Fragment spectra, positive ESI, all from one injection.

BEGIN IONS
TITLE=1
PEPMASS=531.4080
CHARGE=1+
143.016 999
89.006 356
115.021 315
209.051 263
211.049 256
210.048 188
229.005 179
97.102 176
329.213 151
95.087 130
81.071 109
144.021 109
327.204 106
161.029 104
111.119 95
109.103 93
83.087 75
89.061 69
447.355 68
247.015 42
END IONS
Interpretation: Tentative composition C30H59O5S+. Estimated probability 0.67. Retention 6.2 min.
Assigned peaks: 329.213 = C18H33O3S+; 143.016 = C6H7O2S+; 115.021 = C5H7OS+; 97.102 = C7H13+; 89.006 = C3H5OS+

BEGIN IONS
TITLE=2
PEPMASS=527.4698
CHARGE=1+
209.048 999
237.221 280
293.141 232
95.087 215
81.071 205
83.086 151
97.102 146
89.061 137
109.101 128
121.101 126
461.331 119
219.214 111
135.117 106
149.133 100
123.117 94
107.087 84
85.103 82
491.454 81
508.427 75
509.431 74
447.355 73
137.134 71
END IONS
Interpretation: By mass alone: 149.133 C11H17+, 135.117 C10H15+, 123.117 C9H15+, 121.101 C9H13+, 109.101 C8H13+, 97.102 C7H13+, 83.086 C6H11+, 81.071 C6H9+. No confident formula. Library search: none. Retention 6.3 min.

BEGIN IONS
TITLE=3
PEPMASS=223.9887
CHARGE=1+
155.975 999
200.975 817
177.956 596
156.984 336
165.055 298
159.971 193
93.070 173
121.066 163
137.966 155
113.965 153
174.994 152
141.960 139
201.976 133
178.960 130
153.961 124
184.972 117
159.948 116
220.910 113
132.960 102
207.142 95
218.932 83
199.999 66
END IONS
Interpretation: Reads as inorganic or metal-containing ion. Estimated probability 0.80. Retention 9.0 min.

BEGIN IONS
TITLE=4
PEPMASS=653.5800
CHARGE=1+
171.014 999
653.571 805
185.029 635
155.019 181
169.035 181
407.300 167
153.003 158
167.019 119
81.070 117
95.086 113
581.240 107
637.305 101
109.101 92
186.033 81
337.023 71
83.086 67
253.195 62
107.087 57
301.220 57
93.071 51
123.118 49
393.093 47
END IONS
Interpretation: By mass alone: 109.101 C8H13+, 95.086 C7H11+, 93.071 C7H9+, 83.086 C6H11+, 81.070 C6H9+. No confident formula. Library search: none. Retention 5.9 min.

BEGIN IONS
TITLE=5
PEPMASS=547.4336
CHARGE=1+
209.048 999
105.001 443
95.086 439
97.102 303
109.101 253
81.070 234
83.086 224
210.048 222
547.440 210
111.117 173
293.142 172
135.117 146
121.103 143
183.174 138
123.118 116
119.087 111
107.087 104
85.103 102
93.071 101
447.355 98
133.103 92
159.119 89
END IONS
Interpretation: By mass alone: 135.117 C10H15+, 111.117 C8H15+, 109.101 C8H13+, 97.102 C7H13+, 95.086 C7H11+, 83.086 C6H11+, 81.070 C6H9+. No confident formula. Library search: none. Retention 5.9 min.

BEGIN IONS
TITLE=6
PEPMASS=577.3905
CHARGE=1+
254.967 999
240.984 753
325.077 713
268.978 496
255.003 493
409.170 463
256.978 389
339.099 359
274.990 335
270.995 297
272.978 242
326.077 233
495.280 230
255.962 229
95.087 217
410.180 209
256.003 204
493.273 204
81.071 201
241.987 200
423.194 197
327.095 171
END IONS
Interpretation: No confident formula. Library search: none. Retention 6.3 min.

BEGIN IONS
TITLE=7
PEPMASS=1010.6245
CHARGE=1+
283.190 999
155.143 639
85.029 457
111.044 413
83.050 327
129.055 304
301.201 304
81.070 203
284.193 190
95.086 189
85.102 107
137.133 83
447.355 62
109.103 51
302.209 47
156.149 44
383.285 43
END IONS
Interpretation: By mass alone: 137.133 C10H17+, 95.086 C7H11+, 85.102 C6H13+, 85.029 C4H5O2+, 83.050 C5H7O+, 81.070 C6H9+. No confident formula. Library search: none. Retention 5.9 min.

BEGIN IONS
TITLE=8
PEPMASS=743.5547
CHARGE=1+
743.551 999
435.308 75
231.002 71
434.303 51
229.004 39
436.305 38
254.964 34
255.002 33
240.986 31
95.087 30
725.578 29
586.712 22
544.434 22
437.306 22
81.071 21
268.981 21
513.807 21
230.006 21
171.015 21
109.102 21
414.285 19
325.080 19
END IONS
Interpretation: By mass alone: 109.102 C8H13+. No confident formula. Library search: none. Retention 6.6 min.

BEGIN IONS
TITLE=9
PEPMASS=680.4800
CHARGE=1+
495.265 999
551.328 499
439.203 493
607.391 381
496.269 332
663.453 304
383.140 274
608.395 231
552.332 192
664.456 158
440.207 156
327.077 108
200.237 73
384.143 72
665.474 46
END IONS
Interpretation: Likely Tris(2,4-di-tert-butylphenyl)phosphate, CC(C)(C)c1ccc(OP(=O)(Oc2ccc(C(C)(C)C)cc2C(C)(C)C)Oc2ccc(C(C)(C)C)cc2C(C)(C)C)c(C(C)(C)C)c1 (C42H63O4P, [M+NH4]+). Likely class: Organic phosphoric acids and derivatives. Estimated probability 0.85. Retention 7.7 min.
Assigned peaks: 663.453 = C42H64O4P+; 607.391 = C38H56O4P+; 551.328 = C34H48O4P+; 495.265 = C30H40O4P+; 439.203 = C26H32O4P+; 383.140 = C22H24O4P+; 327.077 = C18H16O4P+; 200.237 = C13H30N+
Structure candidates for C42H63O4P [M+NH4]+, most likely first: Tris(2,4-di-tert-butylphenyl)phosphate, CC(C)(C)c1ccc(OP(=O)(Oc2ccc(C(C)(C)C)cc2C(C)(C)C)Oc2ccc(C(C)(C)C)cc2C(C)(C)C)c(C(C)(C)C)c1 85%; other 15%

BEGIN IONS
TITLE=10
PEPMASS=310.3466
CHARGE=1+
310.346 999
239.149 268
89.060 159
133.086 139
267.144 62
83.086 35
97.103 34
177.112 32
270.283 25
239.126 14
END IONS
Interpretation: By mass alone: 89.060 C4H9O2+, 83.086 C6H11+. Possible markers: 89.060 (polyethylene glycol unit). No confident formula. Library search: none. Retention 6.5 min.

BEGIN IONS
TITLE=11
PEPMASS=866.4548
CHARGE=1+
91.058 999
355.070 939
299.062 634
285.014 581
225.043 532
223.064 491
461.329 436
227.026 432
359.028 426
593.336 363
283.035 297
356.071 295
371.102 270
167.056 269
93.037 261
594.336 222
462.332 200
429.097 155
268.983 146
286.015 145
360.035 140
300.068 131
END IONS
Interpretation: Reads as siloxane background ion. Estimated probability 0.95. Retention 7.0 min.

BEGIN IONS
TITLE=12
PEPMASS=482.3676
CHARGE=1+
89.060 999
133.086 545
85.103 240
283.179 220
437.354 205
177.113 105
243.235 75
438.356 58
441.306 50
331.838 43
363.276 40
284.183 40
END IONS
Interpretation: Ion C24H52NO8+, likely [M+NH4]+ of C24H48O8; structure open. This scan alone may not settle the call. Estimated probability 0.87. Retention 6.9 min.
Assigned peaks: 363.276 = C19H39O6+; 177.113 = C8H17O4+; 133.086 = C6H13O3+; 89.060 = C4H9O2+

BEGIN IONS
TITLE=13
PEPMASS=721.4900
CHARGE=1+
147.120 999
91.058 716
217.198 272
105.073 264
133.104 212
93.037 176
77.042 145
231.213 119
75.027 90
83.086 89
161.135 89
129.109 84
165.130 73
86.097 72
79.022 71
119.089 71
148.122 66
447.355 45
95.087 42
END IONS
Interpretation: By mass alone: 86.097 C5H12N+, 83.086 C6H11+. No confident formula. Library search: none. Retention 6.0 min.

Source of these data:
Species named by the depositors: Homo sapiens
Mass spectrometer: Q Exactive
Preparation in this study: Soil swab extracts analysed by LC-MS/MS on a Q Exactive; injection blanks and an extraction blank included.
Sample: health: post rupture; time: 6 days since placement; treatment: corpse decomposition; setting: pine forest; material: soil beneath corpse left hip
Data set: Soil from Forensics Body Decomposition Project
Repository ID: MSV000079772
